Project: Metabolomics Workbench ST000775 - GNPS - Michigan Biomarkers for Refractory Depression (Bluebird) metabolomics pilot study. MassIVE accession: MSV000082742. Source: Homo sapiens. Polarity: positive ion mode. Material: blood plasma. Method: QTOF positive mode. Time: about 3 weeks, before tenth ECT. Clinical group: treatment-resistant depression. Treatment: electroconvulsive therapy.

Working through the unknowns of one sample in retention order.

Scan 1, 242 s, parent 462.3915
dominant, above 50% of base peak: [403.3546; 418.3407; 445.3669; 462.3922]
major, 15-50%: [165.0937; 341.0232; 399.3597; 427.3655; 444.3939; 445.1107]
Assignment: Candidate ion formulas, none certain: C24H52N3O5+, score 0.71. If C24H52N3O5+: assigned ions: 445.3669 C24H49N2O5+, 403.3546 C22H47N2O4+, 399.3597 C23H47N2O3+. Mass differences fit NH3 to 445.3669.

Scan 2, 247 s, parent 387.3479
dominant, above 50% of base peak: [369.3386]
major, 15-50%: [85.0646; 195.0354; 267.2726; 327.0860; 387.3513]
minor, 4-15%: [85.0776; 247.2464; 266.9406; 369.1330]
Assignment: Best ion formula, uncertain: C23H47O4+. This scan alone may not settle the call.

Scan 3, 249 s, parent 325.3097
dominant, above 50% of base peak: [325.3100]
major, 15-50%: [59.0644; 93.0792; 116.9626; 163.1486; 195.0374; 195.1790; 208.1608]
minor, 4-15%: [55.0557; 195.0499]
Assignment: Best ion formula, uncertain: C21H41O2+. This scan alone may not settle the call.

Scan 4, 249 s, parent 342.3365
dominant, above 50% of base peak: [325.3114 [C21H41O2+ (loss of NH3)]]
major, 15-50%: [307.2991 [C21H39O+ (loss of H2O + NH3)]; 342.3367 [C21H44NO2+ (precursor)]]
minor, 4-15%: [57.0720; 149.1340; 181.1620; 199.1680; 227.1983; 241.2210; 289.2910 [C21H37+ (loss of 2 H2O + NH3)]]
Assignment: Best ion formula, uncertain: C21H44NO2+. This scan alone may not settle the call. Estimated probability 0.87.

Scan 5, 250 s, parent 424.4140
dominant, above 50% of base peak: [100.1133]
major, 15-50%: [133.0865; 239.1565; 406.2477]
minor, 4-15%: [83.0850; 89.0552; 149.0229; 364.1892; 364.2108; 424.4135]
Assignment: Small ions: 133.0865 C6H13O3+, 83.0850 C6H11+. Possible markers: 133.0865 (polyethylene glycol unit).

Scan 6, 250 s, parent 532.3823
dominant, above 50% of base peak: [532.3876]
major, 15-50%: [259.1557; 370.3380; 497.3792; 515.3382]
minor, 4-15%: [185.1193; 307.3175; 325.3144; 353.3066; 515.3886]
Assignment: Unassigned.

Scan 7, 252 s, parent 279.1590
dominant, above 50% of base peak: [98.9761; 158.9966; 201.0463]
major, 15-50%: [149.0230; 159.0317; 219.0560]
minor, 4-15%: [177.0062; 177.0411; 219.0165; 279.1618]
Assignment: Reads as calcium adduct ion (CaC10H27N2O4+). Estimated probability 0.73.

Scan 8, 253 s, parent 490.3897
dominant, above 50% of base peak: [100.1125 [C6H14N+]; 490.3914 [C30H52NO4+ (precursor)]]
minor, 4-15%: [55.0557; 83.0859 [C6H11+]; 391.2899; 431.3805; 432.3976]
Assignment: Best ion formula, uncertain: C30H52NO4+. This scan alone may not settle the call. Estimated probability 0.87.
Chance of each structure: Echinocystic acid, CC1(C)CCC2(C(=O)O)C(O)CC3(C)C(=CCC4C5(C)CCC(O)C(C)(C)C5CCC43C)C2C1 as [M+NH4]+ 7% | CC(O)C(O)COC1CCC2(C)C(CCC3C2CCC2(C)C3CCCN2C(=O)C2CCCCC2)C1 as [M+H]+ 3% | none of these 90%
